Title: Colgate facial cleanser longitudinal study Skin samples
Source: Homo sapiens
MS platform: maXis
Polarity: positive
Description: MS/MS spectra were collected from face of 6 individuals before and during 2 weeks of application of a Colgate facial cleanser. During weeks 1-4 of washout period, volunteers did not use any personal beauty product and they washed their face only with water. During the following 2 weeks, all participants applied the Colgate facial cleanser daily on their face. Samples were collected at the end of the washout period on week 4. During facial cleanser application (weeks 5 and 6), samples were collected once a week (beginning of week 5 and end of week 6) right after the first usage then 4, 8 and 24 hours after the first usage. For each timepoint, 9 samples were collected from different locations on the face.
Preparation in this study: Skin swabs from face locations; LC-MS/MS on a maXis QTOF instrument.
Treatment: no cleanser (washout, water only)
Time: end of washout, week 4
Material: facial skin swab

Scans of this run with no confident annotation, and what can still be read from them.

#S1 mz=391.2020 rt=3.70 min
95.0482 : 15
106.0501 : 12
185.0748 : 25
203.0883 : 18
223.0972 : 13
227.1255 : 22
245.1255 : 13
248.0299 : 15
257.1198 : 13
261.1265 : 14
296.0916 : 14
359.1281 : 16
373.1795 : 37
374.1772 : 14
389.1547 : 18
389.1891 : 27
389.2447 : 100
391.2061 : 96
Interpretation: Precursor loses NH3 to 374.1772. By mass alone: 106.0501 C3H8NO3+.

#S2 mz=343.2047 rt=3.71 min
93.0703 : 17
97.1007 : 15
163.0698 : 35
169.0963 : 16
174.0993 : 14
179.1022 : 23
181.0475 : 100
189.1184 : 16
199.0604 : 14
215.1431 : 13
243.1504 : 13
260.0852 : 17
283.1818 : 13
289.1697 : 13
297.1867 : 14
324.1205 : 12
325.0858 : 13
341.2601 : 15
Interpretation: Precursor loses C2H4O2 to 283.1818. By mass alone: 97.1007 C7H13+, 93.0703 C7H9+.

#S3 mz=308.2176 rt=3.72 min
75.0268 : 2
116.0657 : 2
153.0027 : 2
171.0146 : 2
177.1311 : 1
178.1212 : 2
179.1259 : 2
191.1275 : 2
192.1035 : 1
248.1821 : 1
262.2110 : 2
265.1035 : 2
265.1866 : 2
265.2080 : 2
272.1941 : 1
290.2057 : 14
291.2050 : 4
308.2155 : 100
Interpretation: Precursor loses H2O to 290.2057, CH2O2 to 262.2110.

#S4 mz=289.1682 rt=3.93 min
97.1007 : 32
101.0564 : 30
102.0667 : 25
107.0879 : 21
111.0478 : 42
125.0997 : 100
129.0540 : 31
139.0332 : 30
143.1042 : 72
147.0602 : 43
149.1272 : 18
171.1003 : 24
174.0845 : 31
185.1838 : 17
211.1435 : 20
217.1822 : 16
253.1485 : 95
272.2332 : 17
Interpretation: Precursor loses 2 H2O to 253.1485. By mass alone: 149.1272 C6H17N2O2+, 97.1007 C7H13+.

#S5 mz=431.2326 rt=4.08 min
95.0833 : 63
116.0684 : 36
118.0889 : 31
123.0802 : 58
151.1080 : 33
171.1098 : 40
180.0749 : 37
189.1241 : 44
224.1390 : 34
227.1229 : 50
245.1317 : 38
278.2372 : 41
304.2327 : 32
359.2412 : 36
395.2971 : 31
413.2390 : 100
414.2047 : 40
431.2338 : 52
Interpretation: Precursor loses NH3 to 414.2047.

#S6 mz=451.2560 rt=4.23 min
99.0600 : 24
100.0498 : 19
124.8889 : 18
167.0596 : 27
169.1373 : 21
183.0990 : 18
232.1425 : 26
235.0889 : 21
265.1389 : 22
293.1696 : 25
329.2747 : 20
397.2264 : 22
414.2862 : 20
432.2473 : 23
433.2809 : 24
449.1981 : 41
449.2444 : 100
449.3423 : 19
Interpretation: Precursor loses 3 H2O to 397.2264.

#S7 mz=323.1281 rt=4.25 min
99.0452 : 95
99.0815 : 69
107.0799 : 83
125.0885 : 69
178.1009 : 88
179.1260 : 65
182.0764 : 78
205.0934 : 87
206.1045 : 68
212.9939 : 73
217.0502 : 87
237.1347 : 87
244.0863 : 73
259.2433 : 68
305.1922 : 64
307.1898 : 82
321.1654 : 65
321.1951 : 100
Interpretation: By mass alone: 99.0815 C6H11O+, 99.0452 C5H7O2+.

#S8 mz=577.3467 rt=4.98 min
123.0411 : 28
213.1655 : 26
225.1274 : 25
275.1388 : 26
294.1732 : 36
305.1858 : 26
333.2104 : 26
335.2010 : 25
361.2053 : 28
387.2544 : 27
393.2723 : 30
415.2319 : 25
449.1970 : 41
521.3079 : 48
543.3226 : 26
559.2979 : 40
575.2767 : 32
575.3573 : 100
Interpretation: No confident match or formula.

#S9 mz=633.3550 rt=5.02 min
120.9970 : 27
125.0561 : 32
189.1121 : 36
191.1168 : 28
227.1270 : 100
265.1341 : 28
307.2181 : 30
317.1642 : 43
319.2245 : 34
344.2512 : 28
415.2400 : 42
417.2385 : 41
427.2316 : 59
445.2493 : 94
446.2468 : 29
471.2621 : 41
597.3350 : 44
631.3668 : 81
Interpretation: Precursor loses 2 H2O to 597.3350.

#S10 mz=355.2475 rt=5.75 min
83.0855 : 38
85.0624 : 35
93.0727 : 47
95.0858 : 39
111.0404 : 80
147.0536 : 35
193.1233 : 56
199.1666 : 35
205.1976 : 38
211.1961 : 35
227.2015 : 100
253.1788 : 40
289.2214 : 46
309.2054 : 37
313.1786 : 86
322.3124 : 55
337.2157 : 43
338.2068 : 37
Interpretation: Precursor loses C2H6O to 309.2054. By mass alone: 95.0858 C7H11+, 83.0855 C6H11+.

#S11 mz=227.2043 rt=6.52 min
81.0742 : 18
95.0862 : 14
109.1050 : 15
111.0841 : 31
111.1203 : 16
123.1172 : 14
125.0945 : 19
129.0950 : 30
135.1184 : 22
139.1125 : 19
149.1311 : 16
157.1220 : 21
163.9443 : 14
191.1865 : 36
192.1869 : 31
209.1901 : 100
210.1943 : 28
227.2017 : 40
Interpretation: No annotation.

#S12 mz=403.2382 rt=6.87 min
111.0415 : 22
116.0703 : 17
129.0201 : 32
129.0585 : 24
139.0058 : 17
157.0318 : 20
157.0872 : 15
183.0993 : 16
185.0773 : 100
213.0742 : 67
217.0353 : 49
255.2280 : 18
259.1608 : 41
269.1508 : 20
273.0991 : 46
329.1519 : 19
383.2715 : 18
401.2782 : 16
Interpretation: By mass alone: 116.0703 C5H10NO2+.

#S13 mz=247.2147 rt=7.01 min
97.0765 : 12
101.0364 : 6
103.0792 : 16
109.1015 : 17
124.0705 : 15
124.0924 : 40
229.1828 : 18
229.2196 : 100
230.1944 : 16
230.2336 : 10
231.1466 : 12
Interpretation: By mass alone: 109.1015 C8H13+, 97.0765 C5H9N2+.

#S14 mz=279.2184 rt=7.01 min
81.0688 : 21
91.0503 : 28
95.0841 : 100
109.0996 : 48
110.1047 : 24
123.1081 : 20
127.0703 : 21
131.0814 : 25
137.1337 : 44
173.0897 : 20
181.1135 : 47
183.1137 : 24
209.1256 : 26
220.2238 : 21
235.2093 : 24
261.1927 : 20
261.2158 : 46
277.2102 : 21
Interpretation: Not annotated.

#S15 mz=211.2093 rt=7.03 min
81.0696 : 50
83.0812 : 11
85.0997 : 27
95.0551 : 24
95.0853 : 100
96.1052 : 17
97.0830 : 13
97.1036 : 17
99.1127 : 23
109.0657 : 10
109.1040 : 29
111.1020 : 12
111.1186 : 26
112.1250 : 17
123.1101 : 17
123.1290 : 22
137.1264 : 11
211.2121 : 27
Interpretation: Not annotated.

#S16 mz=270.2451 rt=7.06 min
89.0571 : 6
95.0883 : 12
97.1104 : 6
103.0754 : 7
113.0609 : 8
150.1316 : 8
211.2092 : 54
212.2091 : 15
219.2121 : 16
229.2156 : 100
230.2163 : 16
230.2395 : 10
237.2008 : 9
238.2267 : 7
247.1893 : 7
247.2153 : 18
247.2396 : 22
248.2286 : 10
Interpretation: By mass alone: 113.0609 C6H9O2+.

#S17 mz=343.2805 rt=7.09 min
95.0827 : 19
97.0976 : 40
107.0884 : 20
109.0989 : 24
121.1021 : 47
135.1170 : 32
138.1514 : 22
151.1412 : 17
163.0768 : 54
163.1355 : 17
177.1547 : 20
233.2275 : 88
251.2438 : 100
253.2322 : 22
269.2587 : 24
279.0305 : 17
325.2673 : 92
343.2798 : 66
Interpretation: By mass alone: 135.1170 C10H15+, 121.1021 C9H13+.

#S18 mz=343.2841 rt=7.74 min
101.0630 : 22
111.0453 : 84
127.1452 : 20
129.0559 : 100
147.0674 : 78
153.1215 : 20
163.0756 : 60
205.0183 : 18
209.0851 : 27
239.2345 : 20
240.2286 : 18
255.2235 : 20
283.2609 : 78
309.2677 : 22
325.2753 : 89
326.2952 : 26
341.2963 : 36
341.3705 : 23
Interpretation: Ion C20H39O4+, likely [M+H]+ of C20H38O4; structure open.

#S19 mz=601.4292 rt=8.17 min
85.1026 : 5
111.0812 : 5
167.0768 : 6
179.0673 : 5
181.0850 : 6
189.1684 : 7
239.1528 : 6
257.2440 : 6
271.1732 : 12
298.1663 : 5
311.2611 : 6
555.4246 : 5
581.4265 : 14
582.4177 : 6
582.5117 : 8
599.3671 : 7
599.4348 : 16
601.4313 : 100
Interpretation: Precursor loses HF to 581.4265, CH2O2 to 555.4246. By mass alone: 111.0812 C7H11O+.

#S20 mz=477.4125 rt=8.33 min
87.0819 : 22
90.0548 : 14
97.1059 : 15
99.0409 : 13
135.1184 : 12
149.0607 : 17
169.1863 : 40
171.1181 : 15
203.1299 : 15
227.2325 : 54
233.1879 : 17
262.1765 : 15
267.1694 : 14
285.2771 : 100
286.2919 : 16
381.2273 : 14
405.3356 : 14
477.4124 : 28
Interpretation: By mass alone: 90.0548 C3H8NO2+.

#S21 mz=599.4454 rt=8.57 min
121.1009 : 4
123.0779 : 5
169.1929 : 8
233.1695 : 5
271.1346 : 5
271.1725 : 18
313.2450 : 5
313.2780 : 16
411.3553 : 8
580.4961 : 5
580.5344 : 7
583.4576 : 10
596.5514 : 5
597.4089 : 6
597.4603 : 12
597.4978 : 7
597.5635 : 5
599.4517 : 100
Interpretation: By mass alone: 121.1009 C9H13+.

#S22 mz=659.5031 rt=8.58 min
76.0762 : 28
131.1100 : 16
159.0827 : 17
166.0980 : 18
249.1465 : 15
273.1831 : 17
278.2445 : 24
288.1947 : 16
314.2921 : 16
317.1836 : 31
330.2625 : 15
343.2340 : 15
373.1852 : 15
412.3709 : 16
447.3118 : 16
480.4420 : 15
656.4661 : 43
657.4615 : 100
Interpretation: By mass alone: 76.0762 C3H10NO+.

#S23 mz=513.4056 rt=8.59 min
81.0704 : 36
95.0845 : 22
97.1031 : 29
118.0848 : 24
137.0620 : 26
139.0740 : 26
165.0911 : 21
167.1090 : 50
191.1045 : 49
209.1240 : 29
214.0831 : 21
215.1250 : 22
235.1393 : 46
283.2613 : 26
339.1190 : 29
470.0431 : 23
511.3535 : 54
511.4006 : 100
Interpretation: By mass alone: 118.0848 C5H12NO2+, 81.0704 C6H9+.

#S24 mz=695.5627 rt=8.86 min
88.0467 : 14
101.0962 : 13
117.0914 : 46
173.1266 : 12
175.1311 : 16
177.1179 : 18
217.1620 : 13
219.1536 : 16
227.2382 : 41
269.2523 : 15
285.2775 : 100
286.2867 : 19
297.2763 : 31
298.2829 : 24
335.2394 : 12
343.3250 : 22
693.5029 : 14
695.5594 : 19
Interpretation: No annotation.

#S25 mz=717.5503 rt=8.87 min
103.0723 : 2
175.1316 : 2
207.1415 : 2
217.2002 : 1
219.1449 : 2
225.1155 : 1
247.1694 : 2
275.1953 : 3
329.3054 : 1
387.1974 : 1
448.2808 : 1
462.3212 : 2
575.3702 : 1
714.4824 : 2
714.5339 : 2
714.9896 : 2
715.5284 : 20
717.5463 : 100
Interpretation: Unassigned.
